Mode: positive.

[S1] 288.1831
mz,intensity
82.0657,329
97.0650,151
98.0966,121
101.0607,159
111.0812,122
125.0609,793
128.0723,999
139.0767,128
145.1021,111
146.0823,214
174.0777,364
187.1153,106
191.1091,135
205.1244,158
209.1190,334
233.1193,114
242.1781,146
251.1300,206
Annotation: Mass differences fit CH2O2 to 242.1781. Fragments with one fitting formula: 146.0823 C6H12NO3+, 139.0767 C8H11O2+, 125.0609 C7H9O2+, 111.0812 C7H11O+, 101.0607 C5H9O2+, 98.0966 C6H12N+, 82.0657 C5H8N+. Retention time: 3.5 min.

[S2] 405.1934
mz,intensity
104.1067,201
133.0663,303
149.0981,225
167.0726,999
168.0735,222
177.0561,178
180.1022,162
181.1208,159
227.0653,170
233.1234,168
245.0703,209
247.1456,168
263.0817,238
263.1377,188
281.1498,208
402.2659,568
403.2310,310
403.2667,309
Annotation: Tentative composition C22H29O7+. This scan alone may not settle the call. Much of the strong signal is not assigned to this ion. Retention time: 3.5 min.

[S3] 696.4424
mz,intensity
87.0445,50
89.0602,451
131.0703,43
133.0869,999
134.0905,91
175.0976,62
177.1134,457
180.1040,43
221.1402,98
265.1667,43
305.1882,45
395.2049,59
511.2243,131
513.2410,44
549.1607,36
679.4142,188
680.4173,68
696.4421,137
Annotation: [M+NH4]+ of C30H62O16, probably HO-PEG15-OH, OCCOCCOCCOCCOCCOCCOCCOCCOCCOCCOCCOCCOCCOCCOCCO. Likely class: Organooxygen compounds. Estimated probability 0.73. Retention time: 3.5 min.
Peak formulas, by exact mass: 696.4421 C30H66NO16+ precursor | 679.4142 C30H63O16+ (loss of NH3) | 511.2243 C18H39O16+ | 265.1667 C12H25O6+ (piece *CCOCCOCCOCCOCCOCCO) | 221.1402 C10H21O5+ (piece *CCOCCOCCOCCOCCO) | 177.1134 C8H17O4+ (piece *CCOCCOCCOCCO) | 175.0976 C8H15O4+ | 133.0869 C6H13O3+ (piece *CCOCCOCCO) | 131.0703 C6H11O3+ | 89.0602 C4H9O2+ (piece *CCOCCO) | 87.0445 C4H7O2+
Chance of each structure for C30H62O16 [M+NH4]+: HO-PEG15-OH, OCCOCCOCCOCCOCCOCCOCCOCCOCCOCCOCCOCCOCCOCCOCCO, p=0.73 | something else, p=0.27

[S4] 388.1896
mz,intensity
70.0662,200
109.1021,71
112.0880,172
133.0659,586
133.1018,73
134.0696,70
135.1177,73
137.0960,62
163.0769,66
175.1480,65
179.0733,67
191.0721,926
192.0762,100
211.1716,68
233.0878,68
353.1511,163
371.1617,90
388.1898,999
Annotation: Ion C20H26N3O5+, likely [M+H]+ of C20H25N3O5; structure open. Estimated probability 0.81. Retention time: 3.6 min.
Peak formulas, by exact mass: 388.1898 C20H26N3O5+ precursor | 371.1617 C20H23N2O5+ (loss of NH3) | 353.1511 C20H21N2O4+ (loss of H2O + NH3) | 175.1480 C13H19+ | 163.0769 C10H11O2+ | 137.0960 C9H13O+ | 135.1177 C10H15+ | 133.1018 C10H13+ | 133.0659 C9H9O+ | 112.0880 C5H10N3+ | 109.1021 C8H13+ | 70.0662 C4H8N+

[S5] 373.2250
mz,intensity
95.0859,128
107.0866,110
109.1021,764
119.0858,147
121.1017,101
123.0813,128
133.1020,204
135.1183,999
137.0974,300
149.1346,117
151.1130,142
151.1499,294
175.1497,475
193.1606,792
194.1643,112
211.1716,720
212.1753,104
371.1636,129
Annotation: The ion is C19H33O7+. Retention time: 3.6 min.

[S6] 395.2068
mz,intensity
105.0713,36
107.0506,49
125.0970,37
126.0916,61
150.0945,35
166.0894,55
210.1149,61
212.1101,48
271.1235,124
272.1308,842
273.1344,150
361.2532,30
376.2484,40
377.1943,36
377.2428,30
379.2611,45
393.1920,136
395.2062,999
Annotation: The ion is C19H32NaO7+. Another ion of the same compound would help confirm this. Retention time: 3.6 min.

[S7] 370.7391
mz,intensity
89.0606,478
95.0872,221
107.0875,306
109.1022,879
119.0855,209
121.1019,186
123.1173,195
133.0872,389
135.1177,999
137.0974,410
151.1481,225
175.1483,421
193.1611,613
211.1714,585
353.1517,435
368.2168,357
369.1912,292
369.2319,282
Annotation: Fragments with one fitting formula: 151.1481 C11H19+, 137.0974 C9H13O+, 135.1177 C10H15+, 133.0872 C6H13O3+, 123.1173 C9H15+, 121.1019 C9H13+, 119.0855 C9H11+, 109.1022 C8H13+, 89.0606 C4H9O2+. Commonly read as 133.0872 (polyethylene glycol unit), 89.0606 (polyethylene glycol unit), though other structures fit. Retention time: 3.6 min.

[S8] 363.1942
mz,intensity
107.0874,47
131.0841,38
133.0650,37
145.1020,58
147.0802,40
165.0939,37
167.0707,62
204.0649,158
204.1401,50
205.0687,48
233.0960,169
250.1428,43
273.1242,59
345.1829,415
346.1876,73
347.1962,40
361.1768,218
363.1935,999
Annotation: Tentative formulas, best first: C19H27N2O5+, score 0.26. Mass differences fit H2O to 345.1829. Fragments with one fitting formula: 145.1020 C11H13+. Retention time: 3.6 min.

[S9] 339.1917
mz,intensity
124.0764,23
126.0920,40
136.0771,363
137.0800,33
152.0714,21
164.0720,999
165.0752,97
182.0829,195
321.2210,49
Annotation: Tentative formulas, best first: C17H27N2O5+, score 0.37. Fragments with one fitting formula: 136.0771 C8H10NO+. Commonly read as 136.0771 (tyrosine immonium), though other structures fit. Retention time: 3.6 min.

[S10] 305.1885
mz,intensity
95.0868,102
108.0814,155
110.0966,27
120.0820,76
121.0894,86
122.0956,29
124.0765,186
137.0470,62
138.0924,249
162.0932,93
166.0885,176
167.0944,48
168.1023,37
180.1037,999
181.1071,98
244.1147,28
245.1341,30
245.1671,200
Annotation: The ion is C17H25N2O3+. Retention time: 3.6 min.

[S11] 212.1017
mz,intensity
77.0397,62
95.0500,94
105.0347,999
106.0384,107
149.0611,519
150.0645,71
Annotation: Not annotated. Retention time: 3.7 min.

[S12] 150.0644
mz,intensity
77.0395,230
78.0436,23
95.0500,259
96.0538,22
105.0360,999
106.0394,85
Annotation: No annotation. Retention time: 3.7 min.

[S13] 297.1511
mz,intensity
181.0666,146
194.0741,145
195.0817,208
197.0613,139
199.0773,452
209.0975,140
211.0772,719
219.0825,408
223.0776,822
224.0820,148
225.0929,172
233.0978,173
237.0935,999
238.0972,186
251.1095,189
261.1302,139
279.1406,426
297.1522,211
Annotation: Likely metal adduct ion. Estimated probability 0.77. Retention time: 3.7 min.

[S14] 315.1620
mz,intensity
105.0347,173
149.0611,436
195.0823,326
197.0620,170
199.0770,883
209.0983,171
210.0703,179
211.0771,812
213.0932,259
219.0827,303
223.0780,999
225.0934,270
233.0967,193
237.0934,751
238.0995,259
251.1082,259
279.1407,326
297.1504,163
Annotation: Tentative composition C19H23O4+. Another ion of the same compound would help confirm this. Retention time: 3.7 min.

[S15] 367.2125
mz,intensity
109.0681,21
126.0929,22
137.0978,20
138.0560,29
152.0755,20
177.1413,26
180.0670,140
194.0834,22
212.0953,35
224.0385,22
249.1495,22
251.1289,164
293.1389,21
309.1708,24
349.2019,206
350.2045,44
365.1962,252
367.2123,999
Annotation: Tentative composition C18H32NaO6+. This scan alone may not settle the call. Retention time: 3.8 min.

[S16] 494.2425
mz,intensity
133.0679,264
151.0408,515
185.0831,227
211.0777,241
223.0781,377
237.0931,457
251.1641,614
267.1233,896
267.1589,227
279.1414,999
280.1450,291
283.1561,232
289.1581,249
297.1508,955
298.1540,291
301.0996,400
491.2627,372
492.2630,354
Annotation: The ion is C25H36NO9+. This scan alone may not settle the call. Retention time: 3.8 min.

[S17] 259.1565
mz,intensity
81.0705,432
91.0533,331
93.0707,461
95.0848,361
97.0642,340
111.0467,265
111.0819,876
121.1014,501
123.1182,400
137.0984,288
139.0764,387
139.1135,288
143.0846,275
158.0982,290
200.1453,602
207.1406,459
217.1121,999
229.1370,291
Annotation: Fragments with one fitting formula: 123.1182 C9H15+, 121.1014 C9H13+, 93.0707 C7H9+, 81.0705 C6H9+. Retention time: 3.8 min.

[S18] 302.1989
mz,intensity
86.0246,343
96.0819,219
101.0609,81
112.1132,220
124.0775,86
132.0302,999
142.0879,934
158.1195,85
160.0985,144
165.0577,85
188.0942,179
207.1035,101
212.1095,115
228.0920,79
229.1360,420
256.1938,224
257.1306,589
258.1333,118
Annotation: Ion C15H28NO5+, likely [M+H]+ of C15H27NO5; structure open. Much of the strong signal is not assigned to this ion. Retention time: 3.8 min.

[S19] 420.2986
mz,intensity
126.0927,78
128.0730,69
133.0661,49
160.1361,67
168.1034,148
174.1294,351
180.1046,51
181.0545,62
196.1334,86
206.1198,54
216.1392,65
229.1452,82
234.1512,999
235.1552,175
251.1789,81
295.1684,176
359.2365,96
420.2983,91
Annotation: Fragments with one fitting formula: 168.1034 C9H14NO2+, 126.0927 C7H12NO+. Retention time: 3.8 min.

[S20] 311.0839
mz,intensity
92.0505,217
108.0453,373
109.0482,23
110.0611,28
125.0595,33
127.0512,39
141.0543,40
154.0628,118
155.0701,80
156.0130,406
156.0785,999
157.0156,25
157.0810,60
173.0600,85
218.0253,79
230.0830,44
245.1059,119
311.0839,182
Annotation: [M+H]+ of C12H14N4O4S, probably Sulfadimethoxine, COc1cc(NS(=O)(=O)c2ccc(N)cc2)nc(OC)n1. Likely class: Benzene and substituted derivatives. Estimated probability 0.79. Retention time: 3.8 min.
Peak formulas, by exact mass: 311.0839 C12H15N4O4S+ precursor | 155.0701 C8H11O3+ | 154.0628 C8H10O3+• | 141.0543 C7H9O3+ | 108.0453 C6H6NO+ | 92.0505 C6H6N+ (piece *c1ccc(N)cc1)
Chance of each structure for C12H14N4O4S [M+H]+: Sulfadimethoxine, COc1cc(NS(=O)(=O)c2ccc(N)cc2)nc(OC)n1, p=0.79 | sulphamoprine, COc1cc(OC)nc(NS(=O)(=O)c2ccc(N)cc2)n1, p=0.09 | Sulfadoxine, COc1ncnc(NS(=O)(=O)c2ccc(N)cc2)c1OC, p=0.05 | something else, p=0.07

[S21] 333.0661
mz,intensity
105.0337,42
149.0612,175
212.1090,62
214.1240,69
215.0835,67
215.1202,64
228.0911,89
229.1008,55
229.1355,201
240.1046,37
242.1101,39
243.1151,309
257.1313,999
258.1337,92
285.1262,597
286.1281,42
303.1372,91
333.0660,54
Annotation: The ion is C12H14N4NaO4S+. Another ion of the same compound would help confirm this. Much of the strong signal is not assigned to this ion. Retention time: 3.9 min.

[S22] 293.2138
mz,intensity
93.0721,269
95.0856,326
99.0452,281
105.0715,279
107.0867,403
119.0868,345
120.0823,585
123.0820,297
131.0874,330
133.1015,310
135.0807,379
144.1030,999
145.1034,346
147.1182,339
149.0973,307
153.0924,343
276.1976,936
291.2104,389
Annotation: Fragments with one fitting formula: 153.0924 C9H13O2+, 149.0973 C10H13O+, 147.1182 C11H15+, 119.0868 C9H11+, 107.0867 C8H11+, 99.0452 C5H7O2+. Retention time: 3.9 min.

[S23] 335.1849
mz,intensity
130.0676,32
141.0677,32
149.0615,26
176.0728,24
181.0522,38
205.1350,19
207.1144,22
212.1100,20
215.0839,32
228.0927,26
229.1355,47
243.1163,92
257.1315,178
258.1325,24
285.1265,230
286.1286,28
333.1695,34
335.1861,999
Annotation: Tentative composition C17H28NaO5+. This spectrum alone may not be enough to confirm it. Retention time: 3.9 min.

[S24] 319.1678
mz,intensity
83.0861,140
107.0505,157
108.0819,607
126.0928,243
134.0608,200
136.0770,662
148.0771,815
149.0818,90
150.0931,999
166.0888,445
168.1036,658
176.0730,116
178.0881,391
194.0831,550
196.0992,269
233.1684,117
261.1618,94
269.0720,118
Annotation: Tentative composition C17H23N2O4+. This scan alone may not settle the call. Retention time: 3.9 min.

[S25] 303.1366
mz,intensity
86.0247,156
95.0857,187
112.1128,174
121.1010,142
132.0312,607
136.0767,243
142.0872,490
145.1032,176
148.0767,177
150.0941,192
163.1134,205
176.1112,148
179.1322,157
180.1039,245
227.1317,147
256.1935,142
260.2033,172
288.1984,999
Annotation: Ion C16H19N2O4+, likely [M+H]+ of C16H18N2O4; structure open. This scan alone may not settle the call. Estimated probability 0.77. Retention time: 3.9 min.
Peak formulas, by exact mass: 227.1317 C15H17NO+• | 148.0767 C9H10NO+ | 142.0872 C7H12NO2+ | 136.0767 C8H10NO+ | 132.0312 C7H4N2O+• | 121.1010 C9H13+ | 112.1128 C7H14N+ | 95.0857 C7H11+ | 86.0247 C3H4NO2+

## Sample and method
Organism: Homo sapiens
MS platform: impact
Extract: methanol-water (1:1)
Method: C18 reverse phase, positive ESI, Bruker Maxis Impact
Clinical group: healthy
Material: feces
Study: SEED Grants - - Fecal
Accession: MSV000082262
